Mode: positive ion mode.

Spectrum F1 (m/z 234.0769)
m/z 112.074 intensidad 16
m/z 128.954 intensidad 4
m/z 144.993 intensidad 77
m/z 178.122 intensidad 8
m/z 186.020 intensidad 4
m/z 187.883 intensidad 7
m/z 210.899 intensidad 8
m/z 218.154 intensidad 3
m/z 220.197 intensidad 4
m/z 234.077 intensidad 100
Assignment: Tentatively C[N+](C)(CCO)CCCS(=O)(=O)[O-] (C7H17NO4S, [M+Na]+). Likely class: Organic sulfonic acids and derivatives. Retention 445 s. CE 35.
Peak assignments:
112.074 = C4H11NNaO+
144.993 = C3H6NaO3S+
234.077 = C7H17NNaO4S+ (precursor)
Chance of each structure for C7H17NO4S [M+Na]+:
C[N+](C)(CCO)CCCS(=O)(=O)[O-] (0.54)
other (0.46)

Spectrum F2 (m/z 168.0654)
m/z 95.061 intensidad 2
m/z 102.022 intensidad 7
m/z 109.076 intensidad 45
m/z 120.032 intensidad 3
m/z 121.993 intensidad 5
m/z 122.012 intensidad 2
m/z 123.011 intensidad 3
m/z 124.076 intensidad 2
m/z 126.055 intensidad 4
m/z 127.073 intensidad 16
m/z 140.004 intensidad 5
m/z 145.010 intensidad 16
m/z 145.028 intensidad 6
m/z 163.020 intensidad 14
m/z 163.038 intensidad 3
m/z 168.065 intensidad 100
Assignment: Ion formula C8H10NO3+; adduct and structure open. Another ion of the same compound would help confirm this. The spectrum may be mixed. Retention 442 s. CE 35.

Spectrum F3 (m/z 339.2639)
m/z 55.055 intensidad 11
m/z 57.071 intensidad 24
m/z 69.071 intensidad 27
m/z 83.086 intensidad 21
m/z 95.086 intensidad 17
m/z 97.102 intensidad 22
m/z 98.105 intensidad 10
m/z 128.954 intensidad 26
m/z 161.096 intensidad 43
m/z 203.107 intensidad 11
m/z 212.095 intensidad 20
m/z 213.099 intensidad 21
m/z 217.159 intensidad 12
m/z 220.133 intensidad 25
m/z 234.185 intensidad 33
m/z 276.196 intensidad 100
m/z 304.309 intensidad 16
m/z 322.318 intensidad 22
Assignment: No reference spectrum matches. No confident formula. Fragments with one fitting formula: 161.096 C11H13O+, 97.102 C7H13+, 95.086 C7H11+, 83.086 C6H11+, 69.071 C5H9+. Retention 444 s. CE 35.

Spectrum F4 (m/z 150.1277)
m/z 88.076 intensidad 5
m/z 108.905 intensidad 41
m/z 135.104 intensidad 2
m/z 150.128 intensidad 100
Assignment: Best ion formula, uncertain: C10H16N+. Retention 442 s. CE 35.

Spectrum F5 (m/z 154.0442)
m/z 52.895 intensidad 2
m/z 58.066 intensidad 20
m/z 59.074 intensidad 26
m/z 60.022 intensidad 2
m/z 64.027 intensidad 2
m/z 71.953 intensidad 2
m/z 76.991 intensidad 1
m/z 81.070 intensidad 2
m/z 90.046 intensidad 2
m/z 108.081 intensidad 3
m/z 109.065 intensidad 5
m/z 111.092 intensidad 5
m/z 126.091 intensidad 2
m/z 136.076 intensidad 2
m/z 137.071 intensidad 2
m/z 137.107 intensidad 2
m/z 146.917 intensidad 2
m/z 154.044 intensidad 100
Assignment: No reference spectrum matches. No confident formula. Fragments with one fitting formula: 109.065 C7H9O+, 81.070 C6H9+. Retention 444 s. CE 35.

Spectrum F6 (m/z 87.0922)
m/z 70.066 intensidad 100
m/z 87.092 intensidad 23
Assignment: C4H11N2+; most likely C4H10N2 as [M+H]+. No structure assigned. Retention 446 s. CE 35.
Peak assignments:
70.066 = C4H8N+
87.092 = C4H11N2+ (precursor)
Chance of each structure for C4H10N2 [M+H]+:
2-methylprop-1-ene-1,1-diamine, CC(C)=C(N)N (0.11)
1-imino-2-methylpropan-2-amine, CC(C)(N)C=N (0.04)
but-3-ene-1,1-diamine, C=CCC(N)N (0.04)
2-(methylideneamino)propan-2-amine, C=NC(C)(C)N (0.04)
pyrrolidin-3-amine, NC1CCNC1 (0.03)
other (0.74)

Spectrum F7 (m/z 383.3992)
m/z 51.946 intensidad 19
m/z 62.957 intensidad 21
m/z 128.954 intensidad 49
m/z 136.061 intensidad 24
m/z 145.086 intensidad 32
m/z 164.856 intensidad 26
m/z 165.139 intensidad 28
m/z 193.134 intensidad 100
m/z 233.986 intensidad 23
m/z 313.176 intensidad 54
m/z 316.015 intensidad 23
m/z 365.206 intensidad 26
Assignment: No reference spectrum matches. No confident formula. Fragments with one fitting formula: 165.139 C10H17N2+, 145.086 C7H13O3+. Retention 448 s. CE 35.

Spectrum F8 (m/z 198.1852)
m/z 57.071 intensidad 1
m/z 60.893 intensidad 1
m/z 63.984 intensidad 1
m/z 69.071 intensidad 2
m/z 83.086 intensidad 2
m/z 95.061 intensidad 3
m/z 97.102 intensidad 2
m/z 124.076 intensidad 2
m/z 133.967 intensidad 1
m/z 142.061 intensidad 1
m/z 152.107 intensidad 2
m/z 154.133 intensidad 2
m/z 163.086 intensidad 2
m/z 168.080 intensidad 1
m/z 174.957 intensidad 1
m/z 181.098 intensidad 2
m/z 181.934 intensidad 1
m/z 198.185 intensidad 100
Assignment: Best ion formula, uncertain: C12H24NO+. Retention 442 s. CE 35.

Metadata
MS platform: Q Exactive
Study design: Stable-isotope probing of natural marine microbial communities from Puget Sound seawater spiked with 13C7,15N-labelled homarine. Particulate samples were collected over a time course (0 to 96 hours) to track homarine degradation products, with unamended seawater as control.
Run details: setting: Puget Sound seawater, 8 m depth, summer; time: 6 hours; treatment: 13C7,15N-labelled homarine; dose: 90 nM; method: HILIC positive mode DDA; material: marine particulate matter on filter; latitude and longitude as deposited: 48.15 N, 123.01 W
Title: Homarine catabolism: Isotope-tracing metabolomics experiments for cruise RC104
